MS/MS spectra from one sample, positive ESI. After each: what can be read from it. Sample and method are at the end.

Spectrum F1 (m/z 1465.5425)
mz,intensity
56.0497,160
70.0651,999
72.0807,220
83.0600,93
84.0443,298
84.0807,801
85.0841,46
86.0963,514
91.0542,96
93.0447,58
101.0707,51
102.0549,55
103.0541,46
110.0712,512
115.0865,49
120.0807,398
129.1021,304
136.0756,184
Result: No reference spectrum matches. Formula: undetermined. By mass alone: 120.0807 C8H10N+, 110.0712 C5H8N3+, 86.0963 C5H12N+, 84.0807 C5H10N+, 70.0651 C4H8N+. Commonly read as 120.0807 (phenylalanine immonium), 110.0712 (histidine immonium), 86.0963 (leucine or isoleucine immonium), though other structures fit. Eluted at 314 s.

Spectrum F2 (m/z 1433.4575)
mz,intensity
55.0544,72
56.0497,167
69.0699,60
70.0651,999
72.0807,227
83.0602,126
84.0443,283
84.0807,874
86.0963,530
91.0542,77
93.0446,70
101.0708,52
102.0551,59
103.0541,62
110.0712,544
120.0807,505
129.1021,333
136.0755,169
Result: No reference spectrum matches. Formula: undetermined. By mass alone: 120.0807 C8H10N+, 110.0712 C5H8N3+, 86.0963 C5H12N+, 84.0807 C5H10N+, 70.0651 C4H8N+. Commonly read as 120.0807 (phenylalanine immonium), 110.0712 (histidine immonium), 86.0963 (leucine or isoleucine immonium), though other structures fit. Eluted at 316 s.

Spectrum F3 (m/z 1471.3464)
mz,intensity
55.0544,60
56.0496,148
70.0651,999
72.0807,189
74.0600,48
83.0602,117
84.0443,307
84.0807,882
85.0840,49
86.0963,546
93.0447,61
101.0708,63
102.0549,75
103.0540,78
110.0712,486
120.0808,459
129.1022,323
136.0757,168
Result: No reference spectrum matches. Formula: undetermined. By mass alone: 120.0808 C8H10N+, 110.0712 C5H8N3+, 86.0963 C5H12N+, 84.0807 C5H10N+, 70.0651 C4H8N+. Commonly read as 120.0808 (phenylalanine immonium), 110.0712 (histidine immonium), 86.0963 (leucine or isoleucine immonium), though other structures fit. Eluted at 316 s.

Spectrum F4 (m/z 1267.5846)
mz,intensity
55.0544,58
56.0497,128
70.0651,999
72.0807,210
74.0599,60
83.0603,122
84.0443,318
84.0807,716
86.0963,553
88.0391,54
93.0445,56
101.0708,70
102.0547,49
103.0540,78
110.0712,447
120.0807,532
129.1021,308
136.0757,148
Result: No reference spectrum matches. Formula: undetermined. By mass alone: 120.0807 C8H10N+, 110.0712 C5H8N3+, 86.0963 C5H12N+, 84.0807 C5H10N+, 70.0651 C4H8N+. Commonly read as 120.0807 (phenylalanine immonium), 110.0712 (histidine immonium), 86.0963 (leucine or isoleucine immonium), though other structures fit. Eluted at 317 s.

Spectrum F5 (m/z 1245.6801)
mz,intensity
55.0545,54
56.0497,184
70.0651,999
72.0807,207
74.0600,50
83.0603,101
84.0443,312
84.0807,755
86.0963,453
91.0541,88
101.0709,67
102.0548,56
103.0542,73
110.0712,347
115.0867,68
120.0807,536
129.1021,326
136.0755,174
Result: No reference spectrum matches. Formula: undetermined. By mass alone: 120.0807 C8H10N+, 110.0712 C5H8N3+, 86.0963 C5H12N+, 84.0807 C5H10N+, 70.0651 C4H8N+. Commonly read as 120.0807 (phenylalanine immonium), 110.0712 (histidine immonium), 86.0963 (leucine or isoleucine immonium), though other structures fit. Eluted at 317 s.

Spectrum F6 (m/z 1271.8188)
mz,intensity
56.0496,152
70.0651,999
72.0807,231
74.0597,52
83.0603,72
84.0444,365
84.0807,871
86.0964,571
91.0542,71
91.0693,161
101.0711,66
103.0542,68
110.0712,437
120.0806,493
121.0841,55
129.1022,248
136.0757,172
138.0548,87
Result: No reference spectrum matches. Formula: undetermined. By mass alone: 120.0806 C8H10N+, 110.0712 C5H8N3+, 86.0964 C5H12N+, 84.0807 C5H10N+, 70.0651 C4H8N+. Commonly read as 120.0806 (phenylalanine immonium), 110.0712 (histidine immonium), 86.0964 (leucine or isoleucine immonium), though other structures fit. Eluted at 318 s.

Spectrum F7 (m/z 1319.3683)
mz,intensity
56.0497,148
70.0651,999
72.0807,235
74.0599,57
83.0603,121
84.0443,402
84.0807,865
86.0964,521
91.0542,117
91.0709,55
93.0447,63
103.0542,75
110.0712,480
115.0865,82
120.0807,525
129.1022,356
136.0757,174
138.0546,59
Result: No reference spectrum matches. Formula: undetermined. By mass alone: 120.0807 C8H10N+, 110.0712 C5H8N3+, 86.0964 C5H12N+, 84.0807 C5H10N+, 70.0651 C4H8N+. Commonly read as 120.0807 (phenylalanine immonium), 110.0712 (histidine immonium), 86.0964 (leucine or isoleucine immonium), though other structures fit. Eluted at 318 s.

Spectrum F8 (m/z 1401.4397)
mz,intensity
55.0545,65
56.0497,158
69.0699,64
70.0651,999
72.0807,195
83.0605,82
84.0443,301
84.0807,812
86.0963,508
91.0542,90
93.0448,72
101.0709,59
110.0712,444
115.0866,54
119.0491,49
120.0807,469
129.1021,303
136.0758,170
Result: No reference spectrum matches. Formula: undetermined. By mass alone: 120.0807 C8H10N+, 110.0712 C5H8N3+, 86.0963 C5H12N+, 84.0807 C5H10N+, 70.0651 C4H8N+. Commonly read as 120.0807 (phenylalanine immonium), 110.0712 (histidine immonium), 86.0963 (leucine or isoleucine immonium), though other structures fit. Eluted at 319 s.

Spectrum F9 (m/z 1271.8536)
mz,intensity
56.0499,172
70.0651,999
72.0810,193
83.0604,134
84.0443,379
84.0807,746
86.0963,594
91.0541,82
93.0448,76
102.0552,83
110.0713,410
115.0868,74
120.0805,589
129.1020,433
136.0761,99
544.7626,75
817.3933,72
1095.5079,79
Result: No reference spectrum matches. Formula: undetermined. By mass alone: 129.1020 C6H13N2O+, 120.0805 C8H10N+, 86.0963 C5H12N+, 84.0807 C5H10N+, 70.0651 C4H8N+. Commonly read as 120.0805 (phenylalanine immonium), 86.0963 (leucine or isoleucine immonium), 84.0807 (lysine or pipecolate immonium), though other structures fit. Eluted at 322 s.

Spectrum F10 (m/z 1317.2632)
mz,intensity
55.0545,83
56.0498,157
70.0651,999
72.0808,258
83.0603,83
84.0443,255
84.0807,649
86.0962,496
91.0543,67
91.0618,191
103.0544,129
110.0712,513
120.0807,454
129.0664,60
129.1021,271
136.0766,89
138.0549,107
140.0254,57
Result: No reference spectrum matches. Formula: undetermined. By mass alone: 120.0807 C8H10N+, 110.0712 C5H8N3+, 86.0962 C5H12N+, 84.0807 C5H10N+, 70.0651 C4H8N+. Commonly read as 120.0807 (phenylalanine immonium), 110.0712 (histidine immonium), 86.0962 (leucine or isoleucine immonium), though other structures fit. Eluted at 322 s.

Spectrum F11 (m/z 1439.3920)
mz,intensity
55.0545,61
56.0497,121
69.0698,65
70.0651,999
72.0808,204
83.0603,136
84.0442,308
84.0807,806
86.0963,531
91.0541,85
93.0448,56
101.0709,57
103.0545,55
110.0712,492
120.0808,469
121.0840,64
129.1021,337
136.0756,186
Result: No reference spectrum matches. Formula: undetermined. By mass alone: 120.0808 C8H10N+, 110.0712 C5H8N3+, 86.0963 C5H12N+, 84.0807 C5H10N+, 70.0651 C4H8N+. Commonly read as 120.0808 (phenylalanine immonium), 110.0712 (histidine immonium), 86.0963 (leucine or isoleucine immonium), though other structures fit. Eluted at 323 s.

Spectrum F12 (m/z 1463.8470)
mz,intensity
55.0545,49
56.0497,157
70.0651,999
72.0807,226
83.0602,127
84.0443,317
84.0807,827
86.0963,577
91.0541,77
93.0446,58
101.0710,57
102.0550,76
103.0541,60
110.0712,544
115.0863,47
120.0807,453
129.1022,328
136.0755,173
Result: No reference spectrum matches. Formula: undetermined. By mass alone: 120.0807 C8H10N+, 110.0712 C5H8N3+, 86.0963 C5H12N+, 84.0807 C5H10N+, 70.0651 C4H8N+. Commonly read as 120.0807 (phenylalanine immonium), 110.0712 (histidine immonium), 86.0963 (leucine or isoleucine immonium), though other structures fit. Eluted at 325 s.

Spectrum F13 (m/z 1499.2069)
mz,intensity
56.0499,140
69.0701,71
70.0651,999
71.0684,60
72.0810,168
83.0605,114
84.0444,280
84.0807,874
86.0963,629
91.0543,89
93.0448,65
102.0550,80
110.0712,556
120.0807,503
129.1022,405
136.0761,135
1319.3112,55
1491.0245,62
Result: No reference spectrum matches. Formula: undetermined. By mass alone: 120.0807 C8H10N+, 110.0712 C5H8N3+, 86.0963 C5H12N+, 84.0807 C5H10N+, 70.0651 C4H8N+. Commonly read as 120.0807 (phenylalanine immonium), 110.0712 (histidine immonium), 86.0963 (leucine or isoleucine immonium), though other structures fit. Eluted at 326 s.

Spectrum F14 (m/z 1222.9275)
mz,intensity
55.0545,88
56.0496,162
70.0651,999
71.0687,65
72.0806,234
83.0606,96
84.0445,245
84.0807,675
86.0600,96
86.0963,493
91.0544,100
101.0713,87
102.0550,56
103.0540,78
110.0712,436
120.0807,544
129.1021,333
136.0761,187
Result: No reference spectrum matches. Formula: undetermined. By mass alone: 120.0807 C8H10N+, 110.0712 C5H8N3+, 86.0963 C5H12N+, 84.0807 C5H10N+, 70.0651 C4H8N+. Commonly read as 120.0807 (phenylalanine immonium), 110.0712 (histidine immonium), 86.0963 (leucine or isoleucine immonium), though other structures fit. Eluted at 326 s.

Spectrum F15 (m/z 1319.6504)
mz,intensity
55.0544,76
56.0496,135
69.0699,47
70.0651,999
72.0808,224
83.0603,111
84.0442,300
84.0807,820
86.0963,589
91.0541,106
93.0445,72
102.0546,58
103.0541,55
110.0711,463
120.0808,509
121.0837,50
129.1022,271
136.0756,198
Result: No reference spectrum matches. Formula: undetermined. By mass alone: 120.0808 C8H10N+, 110.0711 C5H8N3+, 86.0963 C5H12N+, 84.0807 C5H10N+, 70.0651 C4H8N+. Commonly read as 120.0808 (phenylalanine immonium), 110.0711 (histidine immonium), 86.0963 (leucine or isoleucine immonium), though other structures fit. Eluted at 327 s.

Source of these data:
Organism or sample type: Mus musculus
Acquired on: Q Exactive
Preparation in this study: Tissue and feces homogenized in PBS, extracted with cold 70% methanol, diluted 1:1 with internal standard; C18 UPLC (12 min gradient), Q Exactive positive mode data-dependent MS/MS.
Run details: extract: 70% methanol; material: blood serum; genotype: wild type
Data set: BAAT knockout mouse metabolome
